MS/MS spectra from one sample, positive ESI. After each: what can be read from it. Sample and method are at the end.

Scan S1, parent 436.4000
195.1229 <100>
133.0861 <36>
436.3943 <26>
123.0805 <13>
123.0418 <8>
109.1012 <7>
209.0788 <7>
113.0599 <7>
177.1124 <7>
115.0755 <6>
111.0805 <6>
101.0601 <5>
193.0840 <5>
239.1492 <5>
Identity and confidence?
[M+NH4]+ of C24H50O5; a weak lead is 2-[2-[2-(2-hexadecoxyethoxy)ethoxy]ethoxy]ethanol, CCCCCCCCCCCCCCCCOCCOCCOCCOCCO or something close to it. Likely class: Organooxygen compounds. (p = 0.68). RT = 8.3 min.
Chance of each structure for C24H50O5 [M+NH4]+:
68% 2-[2-[2-(2-hexadecoxyethoxy)ethoxy]ethoxy]ethanol, CCCCCCCCCCCCCCCCOCCOCCOCCOCCO
32% none of these
Peak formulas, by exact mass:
195.1229 C8H19O5+
123.0805 C8H11O+
115.0755 C6H11O2+
113.0599 C6H9O2+
111.0805 C7H11O+
109.1012 C8H13+
101.0601 C5H9O2+

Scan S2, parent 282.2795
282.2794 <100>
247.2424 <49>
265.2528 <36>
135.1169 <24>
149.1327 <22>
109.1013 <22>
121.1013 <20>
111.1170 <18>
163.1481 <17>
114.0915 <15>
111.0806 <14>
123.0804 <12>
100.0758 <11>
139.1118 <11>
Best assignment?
A weak lead: FA 18:1 amide, C18H35NO, [M+H]+. (p = 0.51). RT = 8.3 min.
Peak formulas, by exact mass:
282.2794 C18H36NO+ precursor
265.2528 C18H33O+ (NH3 lost)
247.2424 C18H31+ (H2O + NH3 lost)
149.1327 C11H17+ (C7H19NO lost)
139.1118 C9H15O+ (C9H21N lost)
135.1169 C10H15+ (C8H21NO lost)
123.0804 C8H11O+ (C10H25N lost)
121.1013 C9H13+ (C9H23NO lost)
114.0915 C6H12NO+ (C12H24 lost)
111.1170 C8H15+ (C10H21NO lost)
111.0806 C7H11O+ (C11H25N lost)
109.1013 C8H13+ (C10H23NO lost)
100.0758 C5H10NO+ (C13H26 lost)

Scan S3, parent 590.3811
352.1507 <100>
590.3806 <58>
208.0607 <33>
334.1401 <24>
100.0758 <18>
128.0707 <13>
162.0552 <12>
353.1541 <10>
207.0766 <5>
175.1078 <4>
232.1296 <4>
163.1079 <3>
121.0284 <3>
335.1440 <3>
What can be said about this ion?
Best ion formula, uncertain: C32H52N3O7+. (p = 0.81). RT = 8.4 min.
Chance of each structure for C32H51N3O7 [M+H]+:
13% CCCCCCCCCCCCCCCC(=O)N(O)CCCCC(NC(=O)C1COC(c2ccccc2O)=N1)C(=O)O
87% none of these
Peak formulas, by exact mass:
590.3806 C32H52N3O7+ precursor
352.1507 C16H22N3O6+
334.1401 C16H20N3O5+
208.0607 C10H10NO4+
207.0766 C10H11N2O3+
175.1078 C7H15N2O3+
162.0552 C9H8NO2+
128.0707 C6H10NO2+
100.0758 C5H10NO+

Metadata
Source: Mycobacterium sp. OK887
Instrument: Q Exactive
Study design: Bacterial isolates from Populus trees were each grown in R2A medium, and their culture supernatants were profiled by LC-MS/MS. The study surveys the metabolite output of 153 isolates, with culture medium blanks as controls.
Strain: Mycobacterium sp. OK887
Material: culture supernatant
Medium: R2A
Extract: methanol-water (1:1)
Method: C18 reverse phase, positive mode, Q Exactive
Dataset: Populus trees 153 microbial isolates
